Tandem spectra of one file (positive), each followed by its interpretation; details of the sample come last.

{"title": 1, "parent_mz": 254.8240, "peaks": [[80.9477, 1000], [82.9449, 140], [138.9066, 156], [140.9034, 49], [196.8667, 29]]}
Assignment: Likely inorganic or metal-containing ion. It comes off at 1.1 min.

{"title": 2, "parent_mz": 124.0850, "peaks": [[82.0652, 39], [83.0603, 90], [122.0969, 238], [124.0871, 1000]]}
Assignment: Ion formula probably C6H10N3+. It comes off at 18.5 min.

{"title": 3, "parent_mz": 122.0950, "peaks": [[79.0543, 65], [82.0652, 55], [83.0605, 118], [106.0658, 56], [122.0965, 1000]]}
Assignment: Ion C8H12N+, likely [M+H]+ of C8H11N; structure open. It comes off at 19.4 min.
Peak assignments: 79.0543 C6H7+; 82.0652 C5H8N+; 106.0658 C7H8N+; 122.0965 precursor

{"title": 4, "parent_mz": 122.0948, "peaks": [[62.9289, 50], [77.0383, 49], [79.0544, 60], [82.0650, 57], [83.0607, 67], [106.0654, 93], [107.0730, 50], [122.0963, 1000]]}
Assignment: Ion C8H12N+, likely [M+H]+ of C8H11N; structure open. It comes off at 21.2 min.
Peak assignments: 77.0383 C6H5+; 79.0544 C6H7+; 82.0650 C5H8N+; 106.0654 C7H8N+; 107.0730 C7H9N+•; 122.0963 precursor
Ranked candidates for C8H11N [M+H]+: 2,5-Xylidine, Cc1ccc(C)c(N)c1: 0.16; 2,3-Xylidine, Cc1cccc(N)c1C: 0.11; 2,4-Dimethylaniline, Cc1ccc(N)c(C)c1: 0.07; N,N-Dimethylaniline, CN(C)c1ccccc1: 0.07; 3,5-Xylidine, Cc1cc(C)cc(N)c1: 0.06; none of these: 0.53

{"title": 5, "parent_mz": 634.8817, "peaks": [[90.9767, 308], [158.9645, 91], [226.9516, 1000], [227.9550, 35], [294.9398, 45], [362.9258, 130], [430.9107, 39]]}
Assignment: Likely inorganic or metal-containing ion. It comes off at 21.6 min.

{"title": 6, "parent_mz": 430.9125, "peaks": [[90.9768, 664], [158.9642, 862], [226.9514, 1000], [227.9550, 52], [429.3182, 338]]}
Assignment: Likely inorganic or metal-containing ion. It comes off at 21.9 min.

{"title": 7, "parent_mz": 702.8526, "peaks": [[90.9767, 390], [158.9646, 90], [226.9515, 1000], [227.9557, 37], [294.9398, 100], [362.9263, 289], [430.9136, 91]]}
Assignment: Probably not a sample metabolite as such: salt cluster ion, C7H14O21P2Na9+. It comes off at 22.9 min.

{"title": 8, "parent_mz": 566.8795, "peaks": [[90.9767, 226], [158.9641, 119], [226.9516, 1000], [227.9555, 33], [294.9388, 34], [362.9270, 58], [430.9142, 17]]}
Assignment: Likely inorganic or metal-containing ion. It comes off at 22.9 min.

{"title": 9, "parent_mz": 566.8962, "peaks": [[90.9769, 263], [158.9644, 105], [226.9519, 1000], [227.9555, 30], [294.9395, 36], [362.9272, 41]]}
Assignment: Likely inorganic or metal-containing ion. It comes off at 23.4 min.

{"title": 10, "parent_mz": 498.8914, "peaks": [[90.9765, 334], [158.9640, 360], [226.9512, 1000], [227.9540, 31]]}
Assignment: Likely inorganic or metal-containing ion. It comes off at 23.9 min.

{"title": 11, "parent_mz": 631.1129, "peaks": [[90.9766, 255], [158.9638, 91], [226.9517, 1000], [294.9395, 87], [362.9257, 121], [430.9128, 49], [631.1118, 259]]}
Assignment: Likely inorganic or metal-containing ion. It comes off at 24.0 min.

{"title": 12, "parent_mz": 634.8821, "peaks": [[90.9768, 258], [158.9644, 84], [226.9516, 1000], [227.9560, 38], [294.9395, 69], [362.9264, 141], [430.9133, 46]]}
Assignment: Likely inorganic or metal-containing ion. It comes off at 24.1 min.

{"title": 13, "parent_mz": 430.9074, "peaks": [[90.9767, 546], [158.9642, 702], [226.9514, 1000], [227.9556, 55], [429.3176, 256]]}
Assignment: Likely inorganic or metal-containing ion. It comes off at 24.5 min.

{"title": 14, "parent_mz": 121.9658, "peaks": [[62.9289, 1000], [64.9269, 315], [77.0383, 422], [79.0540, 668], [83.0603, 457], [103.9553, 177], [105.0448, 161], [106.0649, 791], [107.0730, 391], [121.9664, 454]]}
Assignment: Likely inorganic or metal-containing ion. It comes off at 24.6 min.

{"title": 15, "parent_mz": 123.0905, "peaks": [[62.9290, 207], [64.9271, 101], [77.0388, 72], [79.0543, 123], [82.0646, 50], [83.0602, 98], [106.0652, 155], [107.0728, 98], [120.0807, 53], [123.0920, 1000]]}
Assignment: Ion C7H11N2+, likely [M+H]+ of C7H10N2; structure open. It comes off at 25.4 min.
Peak assignments: 77.0388 C6H5+; 79.0543 C6H7+; 82.0646 C5H8N+; 83.0602 C4H7N2+; 106.0652 C7H8N+; 107.0728 C7H9N+•
Ranked candidates for C7H10N2 [M+H]+: 2,6-diaminotoluene, Cc1c(N)cccc1N: 0.16; 2,3-Diaminotoluene, Cc1cccc(N)c1N: 0.13; 3,4-Diaminotoluene, Cc1ccc(N)c(N)c1: 0.08; 2,4-Diaminotoluene, Cc1ccc(N)cc1N: 0.05; none of these: 0.58

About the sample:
Source: Pseudo-nitzschia multistriata
MS platform: Bruker Daltonics maXis series
Study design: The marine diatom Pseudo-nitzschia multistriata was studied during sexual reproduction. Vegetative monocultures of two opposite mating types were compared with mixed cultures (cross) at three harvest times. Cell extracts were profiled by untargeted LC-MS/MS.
Material: cell pellet endo-metabolites
Medium: artificial sea water
Study: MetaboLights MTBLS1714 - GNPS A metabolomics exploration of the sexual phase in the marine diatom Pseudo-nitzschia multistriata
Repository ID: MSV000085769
